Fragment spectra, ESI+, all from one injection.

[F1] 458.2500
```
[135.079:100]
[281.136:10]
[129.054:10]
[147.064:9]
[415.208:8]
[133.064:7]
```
Ion formula probably C26H36NO6+. Estimated probability 0.58. Observed at 14.9 min.

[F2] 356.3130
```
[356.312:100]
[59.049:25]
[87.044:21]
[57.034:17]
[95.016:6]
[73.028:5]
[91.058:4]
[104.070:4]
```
Ion formula probably C21H42NO3+. Estimated probability 0.78. Observed at 16.4 min.

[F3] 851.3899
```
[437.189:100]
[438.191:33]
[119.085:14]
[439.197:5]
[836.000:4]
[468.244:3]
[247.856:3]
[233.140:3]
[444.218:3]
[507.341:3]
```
Ion formula probably C48H60NaO12+. A better scan would help confirm this. Estimated probability 0.77. Observed at 14.9 min.

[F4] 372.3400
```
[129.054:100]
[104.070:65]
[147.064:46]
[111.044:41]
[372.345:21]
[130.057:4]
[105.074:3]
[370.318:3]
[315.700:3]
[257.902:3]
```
Low-mass fragments fit 129.054 C6H9O3+, 111.044 C6H7O2+, 104.070 C4H10NO2+. Formula: undetermined. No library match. Observed at 16.3 min.

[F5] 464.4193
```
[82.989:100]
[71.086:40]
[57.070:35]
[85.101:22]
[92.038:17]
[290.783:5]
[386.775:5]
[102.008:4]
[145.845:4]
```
Low-mass fragments fit 85.101 C6H13+, 71.086 C5H11+, 57.070 C4H9+. Formula: undetermined. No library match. Observed at 15.7 min.

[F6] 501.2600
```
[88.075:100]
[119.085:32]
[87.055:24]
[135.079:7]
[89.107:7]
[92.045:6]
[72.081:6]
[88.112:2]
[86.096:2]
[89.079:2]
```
Low-mass fragments fit 119.085 C9H11+, 88.075 C4H10NO+, 87.055 C3H7N2O+. Formula: undetermined. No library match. Observed at 15.0 min.

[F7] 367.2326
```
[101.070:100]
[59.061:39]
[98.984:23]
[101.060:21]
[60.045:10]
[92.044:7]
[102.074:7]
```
Low-mass fragments fit 101.070 C4H9N2O+, 60.045 C2H6NO+, 59.061 C2H7N2+. Formula: undetermined. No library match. Observed at 16.8 min.

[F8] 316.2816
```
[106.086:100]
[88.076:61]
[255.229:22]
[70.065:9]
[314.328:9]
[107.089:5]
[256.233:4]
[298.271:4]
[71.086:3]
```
Likely N,N-bis(2-hydroxyethyl)tetradecanamide, CCCCCCCCCCCCCC(=O)N(CCO)CCO or a close isomer (C18H37NO3, [M+H]+). Class: Fatty Acyls. Estimated probability 0.73. Observed at 17.2 min.
Chance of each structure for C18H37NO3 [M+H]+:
  N,N-bis(2-hydroxyethyl)tetradecanamide, CCCCCCCCCCCCCC(=O)N(CCO)CCO, p=73%
  not listed, p=27%

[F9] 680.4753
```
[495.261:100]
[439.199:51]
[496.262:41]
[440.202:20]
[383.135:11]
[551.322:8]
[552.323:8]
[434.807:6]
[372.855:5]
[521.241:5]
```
Ion formula probably C42H67NO4P+. This spectrum alone may not be enough to confirm it. Estimated probability 0.59. Observed at 17.3 min.
Chance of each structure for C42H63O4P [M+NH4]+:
  Tris(2,4-di-tert-butylphenyl)phosphate, CC(C)(C)c1ccc(OP(=O)(Oc2ccc(C(C)(C)C)cc2C(C)(C)C)Oc2ccc(C(C)(C)C)cc2C(C)(C)C)c(C(C)(C)C)c1, p=43%
  not listed, p=57%

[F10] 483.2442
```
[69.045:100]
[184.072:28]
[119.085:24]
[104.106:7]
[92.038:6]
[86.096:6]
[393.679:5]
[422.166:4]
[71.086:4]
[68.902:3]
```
Low-mass fragments fit 119.085 C9H11+, 104.106 C5H14NO+, 69.045 C3H5N2+. Formula: undetermined. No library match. Observed at 15.1 min.

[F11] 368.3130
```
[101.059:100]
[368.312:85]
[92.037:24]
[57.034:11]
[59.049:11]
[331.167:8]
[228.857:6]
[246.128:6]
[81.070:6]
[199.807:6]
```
Ion formula probably C22H42NO3+. Estimated probability 0.74. Observed at 16.3 min.

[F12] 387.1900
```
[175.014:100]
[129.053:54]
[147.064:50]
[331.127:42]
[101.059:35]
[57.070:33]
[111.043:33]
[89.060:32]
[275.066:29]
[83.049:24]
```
Low-mass fragments fit 111.043 C6H7O2+, 101.059 C5H9O2+, 57.070 C4H9+. Tentative formulas, best first: C19H32O6P+, score 0.38. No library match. Observed at 14.9 min.

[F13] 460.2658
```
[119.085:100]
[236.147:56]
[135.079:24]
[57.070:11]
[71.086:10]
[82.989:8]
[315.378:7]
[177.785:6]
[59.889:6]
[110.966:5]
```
Ion formula probably C26H38NO6+. Estimated probability 0.71. Observed at 16.2 min.

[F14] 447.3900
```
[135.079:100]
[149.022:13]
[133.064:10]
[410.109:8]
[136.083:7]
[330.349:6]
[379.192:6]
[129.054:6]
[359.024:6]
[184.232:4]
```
Low-mass fragments fit 129.054 C6H9O3+. Tentative formulas, best first: C28H51N2O2+, score 0.18. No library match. Observed at 14.9 min.

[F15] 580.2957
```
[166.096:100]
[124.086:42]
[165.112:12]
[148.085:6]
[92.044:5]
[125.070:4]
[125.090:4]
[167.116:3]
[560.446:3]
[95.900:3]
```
Low-mass fragments fit 166.096 C8H12N3O+, 148.085 C8H10N3+, 124.086 C6H10N3+. Formula: undetermined. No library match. Observed at 15.0 min.

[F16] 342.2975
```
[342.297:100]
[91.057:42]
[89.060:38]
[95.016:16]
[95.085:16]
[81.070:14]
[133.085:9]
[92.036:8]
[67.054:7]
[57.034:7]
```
Low-mass fragments fit 95.085 C7H11+, 89.060 C4H9O2+, 81.070 C6H9+. Formula: undetermined. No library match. Observed at 15.9 min.

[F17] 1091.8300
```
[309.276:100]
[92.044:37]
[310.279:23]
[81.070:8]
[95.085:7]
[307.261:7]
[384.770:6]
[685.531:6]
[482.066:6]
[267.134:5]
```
Low-mass fragments fit 95.085 C7H11+, 81.070 C6H9+. Formula: undetermined. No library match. Observed at 16.7 min.

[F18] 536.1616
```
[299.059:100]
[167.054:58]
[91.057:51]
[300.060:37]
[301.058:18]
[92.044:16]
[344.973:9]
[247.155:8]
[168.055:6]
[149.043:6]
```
Likely siloxane background ion. Estimated probability 0.95. Observed at 17.4 min.

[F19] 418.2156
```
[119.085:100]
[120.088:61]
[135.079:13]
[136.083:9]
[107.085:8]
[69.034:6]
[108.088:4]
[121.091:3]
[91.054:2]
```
Low-mass fragments fit 135.079 C9H11O+, 119.085 C9H11+, 107.085 C8H11+. Tentative formulas, best first: C18H32N3O8+, score 0.16; C19H36N3O3S2+, score 0.09. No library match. Observed at 15.2 min.

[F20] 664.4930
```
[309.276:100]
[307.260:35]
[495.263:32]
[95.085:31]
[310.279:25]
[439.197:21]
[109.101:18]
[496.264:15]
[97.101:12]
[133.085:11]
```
Likely formula C35H66O10 ([M+NH4]+, ion C35H70NO10+). Estimated probability 0.86. Observed at 17.5 min.

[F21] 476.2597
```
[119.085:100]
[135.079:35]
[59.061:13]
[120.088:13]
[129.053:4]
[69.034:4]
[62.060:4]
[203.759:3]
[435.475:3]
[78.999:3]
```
Low-mass fragments fit 119.085 C9H11+, 59.061 C2H7N2+. Formula: undetermined. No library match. Observed at 14.9 min.

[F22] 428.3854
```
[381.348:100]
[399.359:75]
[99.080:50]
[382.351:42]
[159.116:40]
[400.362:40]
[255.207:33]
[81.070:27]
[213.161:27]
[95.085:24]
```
Low-mass fragments fit 159.116 C12H15+, 99.080 C6H11O+, 81.070 C6H9+. Tentative formulas, best first: C29H50NO+, score 0.64. The first would be C29H49NO as [M+H]+. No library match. Observed at 17.1 min.

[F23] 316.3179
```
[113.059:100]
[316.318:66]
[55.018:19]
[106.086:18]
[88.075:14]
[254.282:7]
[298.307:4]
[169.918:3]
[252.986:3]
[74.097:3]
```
Likely formula C19H38O2 ([M+NH4]+, ion C19H42NO2+). Observed at 15.1 min.

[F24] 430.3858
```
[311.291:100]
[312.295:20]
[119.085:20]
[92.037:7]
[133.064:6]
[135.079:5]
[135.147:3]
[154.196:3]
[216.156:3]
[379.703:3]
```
Tentatively bis(2-hydroxyethyl)-methyl-(2-octadecanoyloxyethyl)azanium, CCCCCCCCCCCCCCCCCC(=O)OCC[N+](C)(CCO)CCO or a related isomer (C25H52NO4, [M]+). Estimated probability 0.59. Observed at 16.5 min.
Chance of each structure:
  bis(2-hydroxyethyl)-methyl-(2-octadecanoyloxyethyl)azanium, CCCCCCCCCCCCCCCCCC(=O)OCC[N+](C)(CCO)CCO as [M]+, p=59%
  2-(2-prop-2-enoxyethoxy)ethyl octadecanoate, C=CCOCCOCCOC(=O)CCCCCCCCCCCCCCCCC as [M+NH4]+, p=4%
  2-[2-[2-(methylamino)ethoxy]ethoxy]ethyl octadecanoate, CCCCCCCCCCCCCCCCCC(=O)OCCOCCOCCNC as [M+H]+, p=3%
  not listed, p=34%

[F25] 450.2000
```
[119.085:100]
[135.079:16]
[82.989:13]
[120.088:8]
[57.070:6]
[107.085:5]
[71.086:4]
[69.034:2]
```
Low-mass fragments fit 119.085 C9H11+, 57.070 C4H9+. Tentative formulas, best first: C20H33N3NaO5S+, score 0.19. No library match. Observed at 17.0 min.

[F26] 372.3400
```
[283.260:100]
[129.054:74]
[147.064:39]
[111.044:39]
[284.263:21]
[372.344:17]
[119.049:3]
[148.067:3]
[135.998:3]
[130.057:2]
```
Low-mass fragments fit 129.054 C6H9O3+, 111.044 C6H7O2+. Formula: undetermined. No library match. Observed at 15.7 min.

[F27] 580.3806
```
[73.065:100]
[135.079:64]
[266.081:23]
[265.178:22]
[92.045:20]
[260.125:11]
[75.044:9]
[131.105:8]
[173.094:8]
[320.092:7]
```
Low-mass fragments fit 135.079 C9H11O+, 75.044 C3H7O2+, 73.065 C4H9O+. Formula: undetermined. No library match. Observed at 17.1 min.

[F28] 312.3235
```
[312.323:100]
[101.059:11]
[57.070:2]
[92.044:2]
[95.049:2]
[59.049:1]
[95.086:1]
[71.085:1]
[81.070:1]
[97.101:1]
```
Ion formula probably C20H42NO+. Observed at 16.3 min.

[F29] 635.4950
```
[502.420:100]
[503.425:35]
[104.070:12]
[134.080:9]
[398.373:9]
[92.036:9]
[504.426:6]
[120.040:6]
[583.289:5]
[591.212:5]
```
Low-mass fragments fit 134.080 C5H12NO3+, 104.070 C4H10NO2+. Formula: undetermined. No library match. Observed at 16.5 min.

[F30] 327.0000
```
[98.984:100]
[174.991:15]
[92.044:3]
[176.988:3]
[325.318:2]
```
Tentative formulas, best first: C14H9NaO6P+, score 0.12. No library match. Observed at 15.0 min.

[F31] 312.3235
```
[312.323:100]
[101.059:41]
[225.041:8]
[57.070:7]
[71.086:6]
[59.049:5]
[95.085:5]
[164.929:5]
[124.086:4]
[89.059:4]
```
Assigned ions: 95.085 C7H11+, 71.086 C5H11+, 59.049 C3H7O+, 57.070 C4H9+. Ion formula probably C20H42NO+. Observed at 15.5 min.

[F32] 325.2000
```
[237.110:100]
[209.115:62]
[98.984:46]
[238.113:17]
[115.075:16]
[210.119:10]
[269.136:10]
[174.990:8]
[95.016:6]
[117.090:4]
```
Low-mass fragments fit 115.075 C6H11O2+. Formula: undetermined. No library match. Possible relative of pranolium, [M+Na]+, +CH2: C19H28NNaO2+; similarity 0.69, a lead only. Observed at 16.4 min.

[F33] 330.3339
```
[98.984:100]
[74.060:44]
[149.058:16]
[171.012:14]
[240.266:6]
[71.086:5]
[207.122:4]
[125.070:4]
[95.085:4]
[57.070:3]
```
Main product ions: 240.266 C16H34N+, 74.060 C3H8NO+, 71.086 C5H11+. Ion formula probably C20H44NO2+. Much of the strong signal is not assigned to this ion. Observed at 15.9 min.

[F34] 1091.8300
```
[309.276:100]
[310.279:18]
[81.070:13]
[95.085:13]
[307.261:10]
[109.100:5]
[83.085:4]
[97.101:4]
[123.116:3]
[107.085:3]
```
Low-mass fragments fit 109.100 C8H13+, 95.085 C7H11+, 81.070 C6H9+. Formula: undetermined. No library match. Observed at 17.5 min.

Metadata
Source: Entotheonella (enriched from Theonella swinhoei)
Instrument: Q Exactive
Title: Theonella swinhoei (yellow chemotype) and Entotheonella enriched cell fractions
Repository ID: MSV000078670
